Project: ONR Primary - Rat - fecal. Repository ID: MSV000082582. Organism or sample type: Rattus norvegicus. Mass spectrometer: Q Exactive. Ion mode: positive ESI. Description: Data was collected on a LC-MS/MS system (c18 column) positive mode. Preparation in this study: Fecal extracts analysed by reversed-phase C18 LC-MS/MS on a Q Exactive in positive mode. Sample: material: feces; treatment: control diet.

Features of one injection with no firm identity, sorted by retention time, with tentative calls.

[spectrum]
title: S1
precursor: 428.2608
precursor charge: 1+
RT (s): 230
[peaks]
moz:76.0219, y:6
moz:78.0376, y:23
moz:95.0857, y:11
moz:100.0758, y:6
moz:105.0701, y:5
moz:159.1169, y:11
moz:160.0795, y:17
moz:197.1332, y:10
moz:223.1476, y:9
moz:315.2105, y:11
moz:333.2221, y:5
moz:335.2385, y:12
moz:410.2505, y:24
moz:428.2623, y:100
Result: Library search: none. Candidate ion formulas, none certain: C26H38NO2S+ (score 0.25, explains 100%). Mass differences fit H2O to 410.2505. Fragments with one fitting formula: 159.1169 C12H15+, 105.0701 C8H9+, 100.0758 C5H10NO+, 95.0857 C7H11+.

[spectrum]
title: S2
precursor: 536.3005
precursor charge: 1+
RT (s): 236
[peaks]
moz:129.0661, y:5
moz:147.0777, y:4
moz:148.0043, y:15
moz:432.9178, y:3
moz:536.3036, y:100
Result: Tentative composition C27H47NNaO6S+. (p = 0.82).
Annotated peaks: 147.0777 = C8H12NaO+ | 148.0043 = C2H7NNaO3S+ | 536.3036 = C27H47NNaO6S+ (precursor)
Possible structures for C27H47NO6S [M+Na]+ (probability): COC1CCC2(C)C(C1)CC(O)C1C2CCC2(C)C(C(C)CCC(=O)NCCS(=O)(=O)O)CCC12 (7%) | CC(CCCC(=O)NCCS(=O)(=O)O)C1CCC2C3C(O)CC4CC(O)CCC4(C)C3CCC12C (in silico) (6%) | CC(CCCC(=O)NCCS(=O)(=O)O)C1CCC2C1C(C)CC1C2C(O)CC2CC(O)CCC21C (6%) | not listed (81%)

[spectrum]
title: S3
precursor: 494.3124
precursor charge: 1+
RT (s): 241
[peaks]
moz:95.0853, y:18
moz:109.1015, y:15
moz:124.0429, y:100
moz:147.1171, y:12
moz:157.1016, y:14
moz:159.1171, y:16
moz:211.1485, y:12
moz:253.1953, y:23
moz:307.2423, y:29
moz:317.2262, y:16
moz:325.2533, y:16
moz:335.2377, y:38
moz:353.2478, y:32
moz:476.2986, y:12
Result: Ion formula C27H44NO7+; adduct and structure open. Class: Steroids and steroid derivatives. (p = 1.00).
Annotated peaks: 95.0853 = C7H11+ | 109.1015 = C8H13+ | 147.1171 = C11H15+ | 157.1016 = C12H13+ | 159.1171 = C12H15+ | 211.1485 = C16H19+ | 253.1953 = C19H25+ | 317.2262 = C24H29+ loss of C3H15NO7 | 325.2533 = C23H33O+ loss of C4H11NO6 | 335.2377 = C24H31O+ loss of C3H13NO6 | 353.2478 = C24H33O2+ loss of C3H11NO5

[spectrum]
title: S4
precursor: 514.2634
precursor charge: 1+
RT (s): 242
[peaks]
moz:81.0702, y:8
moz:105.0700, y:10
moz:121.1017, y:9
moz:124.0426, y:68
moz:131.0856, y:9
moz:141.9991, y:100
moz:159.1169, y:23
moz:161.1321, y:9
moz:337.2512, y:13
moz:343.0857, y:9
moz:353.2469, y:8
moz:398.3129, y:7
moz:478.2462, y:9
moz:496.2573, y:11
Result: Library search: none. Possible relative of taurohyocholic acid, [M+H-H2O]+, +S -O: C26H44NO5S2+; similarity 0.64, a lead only. Formula: undetermined. Fragments with one fitting formula: 161.1321 C12H17+, 159.1169 C12H15+, 131.0856 C10H11+, 121.1017 C9H13+, 105.0700 C8H9+, 81.0702 C6H9+.

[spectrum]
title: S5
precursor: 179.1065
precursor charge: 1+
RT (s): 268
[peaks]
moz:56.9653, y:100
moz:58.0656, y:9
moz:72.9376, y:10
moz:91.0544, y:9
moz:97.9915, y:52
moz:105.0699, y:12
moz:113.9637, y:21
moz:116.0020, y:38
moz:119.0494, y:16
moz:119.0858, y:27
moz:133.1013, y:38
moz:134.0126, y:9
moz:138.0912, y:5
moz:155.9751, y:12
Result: Tentative composition C11H15O2+. Possibly formed in the source. Much of the strong signal is not assigned to this ion.

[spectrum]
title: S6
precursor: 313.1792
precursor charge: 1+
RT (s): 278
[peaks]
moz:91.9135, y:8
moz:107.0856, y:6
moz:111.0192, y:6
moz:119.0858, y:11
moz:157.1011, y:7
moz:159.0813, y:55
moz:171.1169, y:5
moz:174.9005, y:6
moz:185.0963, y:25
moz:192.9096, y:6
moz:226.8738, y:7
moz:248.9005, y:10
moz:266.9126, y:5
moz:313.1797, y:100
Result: Tentative composition C20H25O3+. (p = 0.82).
Annotated peaks: 107.0856 = C8H11+ | 119.0858 = C9H11+ loss of C11H14O3 | 157.1011 = C12H13+ loss of C8H12O3 | 159.0813 = C11H11O+ loss of C9H14O2 | 171.1169 = C13H15+ loss of C7H10O3 | 185.0963 = C13H13O+ loss of C7H12O2 | 313.1797 = C20H25O3+ (precursor)

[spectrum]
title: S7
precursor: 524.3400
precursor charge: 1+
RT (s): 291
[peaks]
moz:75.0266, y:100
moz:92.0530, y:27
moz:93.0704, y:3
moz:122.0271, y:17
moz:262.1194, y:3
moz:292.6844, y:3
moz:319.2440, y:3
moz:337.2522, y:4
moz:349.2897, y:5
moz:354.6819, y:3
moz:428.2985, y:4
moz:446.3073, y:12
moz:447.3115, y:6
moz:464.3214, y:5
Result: Likely formula C29H49NO5S ([M+H]+, ion C29H50NO5S+). (p = 0.84).
Annotated peaks: 75.0266 = C3H7S+ | 92.0530 = C3H10NS+ | 122.0271 = C3H8NO2S+ | 349.2897 = C26H37+ loss of C3H13NO5S | 464.3214 = C27H46NO3S+ loss of C2H4O2

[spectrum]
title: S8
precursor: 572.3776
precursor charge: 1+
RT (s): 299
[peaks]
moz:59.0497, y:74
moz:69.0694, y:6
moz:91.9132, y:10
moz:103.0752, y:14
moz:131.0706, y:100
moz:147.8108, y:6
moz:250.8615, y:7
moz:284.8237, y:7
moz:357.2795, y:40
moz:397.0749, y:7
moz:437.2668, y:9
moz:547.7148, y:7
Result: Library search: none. Formula: undetermined. Fragments with one fitting formula: 131.0706 C6H11O3+, 103.0752 C5H11O2+, 69.0694 C5H9+, 59.0497 C3H7O+.

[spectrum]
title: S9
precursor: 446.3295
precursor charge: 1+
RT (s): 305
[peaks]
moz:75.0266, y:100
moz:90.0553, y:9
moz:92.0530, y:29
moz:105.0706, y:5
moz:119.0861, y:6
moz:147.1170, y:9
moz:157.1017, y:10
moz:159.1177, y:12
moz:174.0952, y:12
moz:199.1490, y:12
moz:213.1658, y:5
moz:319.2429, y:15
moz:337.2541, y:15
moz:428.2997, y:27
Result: Tentative composition C24H48NO4S+. (p = 0.78).
Annotated peaks: 75.0266 = C3H7S+ | 90.0553 = C3H8NO2+ | 92.0530 = C3H10NS+ | 105.0706 = C8H9+ | 119.0861 = C9H11+ | 147.1170 = C11H15+ | 157.1017 = C12H13+ | 159.1177 = C12H15+ | 174.0952 = C8H16NOS+ | 199.1490 = C15H19+

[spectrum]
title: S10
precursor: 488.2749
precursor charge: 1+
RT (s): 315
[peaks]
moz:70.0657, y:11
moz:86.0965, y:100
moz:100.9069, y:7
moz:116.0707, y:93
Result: Tentative composition C26H38N3O6+. Class: Carboxylic acids and derivatives. (p = 0.88).
Annotated peaks: 70.0657 = C4H8N+ | 86.0965 = C5H12N+ | 116.0707 = C5H10NO2+

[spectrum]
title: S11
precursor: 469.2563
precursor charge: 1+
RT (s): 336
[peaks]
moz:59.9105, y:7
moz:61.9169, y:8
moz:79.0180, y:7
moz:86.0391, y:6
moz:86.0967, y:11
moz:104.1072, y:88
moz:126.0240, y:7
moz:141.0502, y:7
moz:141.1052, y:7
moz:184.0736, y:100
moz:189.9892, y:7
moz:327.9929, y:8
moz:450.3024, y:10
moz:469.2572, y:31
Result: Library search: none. Formula: undetermined. Fragments with one fitting formula: 104.1072 C5H14NO+, 86.0967 C5H12N+, 79.0180 C5H3O+. Often a marker: 104.1072 (choline); isomers are possible.

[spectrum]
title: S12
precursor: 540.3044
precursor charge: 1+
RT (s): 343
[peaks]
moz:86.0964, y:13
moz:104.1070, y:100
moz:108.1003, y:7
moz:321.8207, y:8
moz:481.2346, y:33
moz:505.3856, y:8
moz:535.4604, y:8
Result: Likely formula C26H48NO7P ([M+Na]+, ion C26H48NNaO7P+). Class: Glycerophospholipids. (p = 0.96).
Annotated peaks: 86.0964 = C5H12N+ | 104.1070 = C5H14NO+ | 481.2346 = C23H39NaO7P+ loss of C3H9N

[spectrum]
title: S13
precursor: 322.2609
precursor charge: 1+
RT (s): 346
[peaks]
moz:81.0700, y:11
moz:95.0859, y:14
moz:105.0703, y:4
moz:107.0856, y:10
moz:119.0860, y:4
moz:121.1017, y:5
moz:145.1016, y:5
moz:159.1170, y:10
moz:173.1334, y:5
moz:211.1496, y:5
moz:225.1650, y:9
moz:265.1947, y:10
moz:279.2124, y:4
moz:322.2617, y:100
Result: Tentative composition C24H33+. The selected precursor is its M+1 isotope peak. (p = 0.63)

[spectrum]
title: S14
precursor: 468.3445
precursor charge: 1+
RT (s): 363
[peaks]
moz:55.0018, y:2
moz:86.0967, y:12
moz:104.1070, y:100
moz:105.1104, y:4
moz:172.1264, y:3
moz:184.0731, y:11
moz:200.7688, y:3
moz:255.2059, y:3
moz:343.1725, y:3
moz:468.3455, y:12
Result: Likely the lipid LPC O-15:0 (C23H50NO6P, [M+H]+). (p = 0.82).
Annotated peaks: 86.0967 = C5H12N+ | 104.1070 = C5H14NO+ | 184.0731 = C5H15NO4P+ | 468.3455 = C23H51NO6P+ (precursor)

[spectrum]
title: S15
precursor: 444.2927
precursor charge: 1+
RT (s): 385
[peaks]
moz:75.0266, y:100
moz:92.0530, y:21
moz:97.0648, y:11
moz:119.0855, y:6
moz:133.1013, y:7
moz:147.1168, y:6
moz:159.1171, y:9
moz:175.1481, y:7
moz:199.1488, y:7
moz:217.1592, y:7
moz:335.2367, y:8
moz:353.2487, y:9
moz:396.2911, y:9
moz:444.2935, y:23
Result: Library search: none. Candidate ion formulas, none certain: C27H42NO2S+ (score 0.56, explains 100%). Assuming C27H42NO2S+: fragments: 396.2911 C26H38NO2+, 353.2487 C24H33O2+, 335.2367 C24H31O+, 217.1592 C15H21O+, 199.1488 C15H19+, 175.1481 C13H19+, 159.1171 C12H15+, 147.1168 C11H15+, 133.1013 C10H13+, 119.0855 C9H11+, 97.0648 C6H9O+, 92.0530 C3H10NS+, 75.0266 C3H7S+.

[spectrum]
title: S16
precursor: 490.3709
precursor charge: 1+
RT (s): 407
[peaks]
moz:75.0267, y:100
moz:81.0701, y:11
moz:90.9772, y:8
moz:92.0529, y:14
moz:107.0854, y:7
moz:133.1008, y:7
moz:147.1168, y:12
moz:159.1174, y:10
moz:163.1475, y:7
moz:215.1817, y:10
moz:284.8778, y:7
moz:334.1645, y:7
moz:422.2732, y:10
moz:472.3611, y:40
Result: Tentative composition C24H53NNaO7+. This ion alone may not settle the call. Much of the strong signal is not assigned to this ion.

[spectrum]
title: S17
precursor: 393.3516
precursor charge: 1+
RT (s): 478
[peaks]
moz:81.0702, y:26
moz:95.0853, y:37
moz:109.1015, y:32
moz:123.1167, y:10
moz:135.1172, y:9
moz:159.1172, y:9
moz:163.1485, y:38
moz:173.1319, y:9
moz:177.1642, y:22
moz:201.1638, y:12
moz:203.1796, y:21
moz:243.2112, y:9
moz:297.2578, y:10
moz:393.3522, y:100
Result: Tentative composition C29H45+. (p = 0.86).
Annotated peaks: 81.0702 = C6H9+ | 95.0853 = C7H11+ | 109.1015 = C8H13+ | 123.1167 = C9H15+ | 135.1172 = C10H15+ | 159.1172 = C12H15+ | 163.1485 = C12H19+ | 173.1319 = C13H17+ | 177.1642 = C13H21+ | 201.1638 = C15H21+ loss of C14H24 | 203.1796 = C15H23+ loss of C14H22 | 243.2112 = C18H27+ loss of C11H18 | 297.2578 = C22H33+ loss of C7H12 | 393.3522 = C29H45+ (precursor)
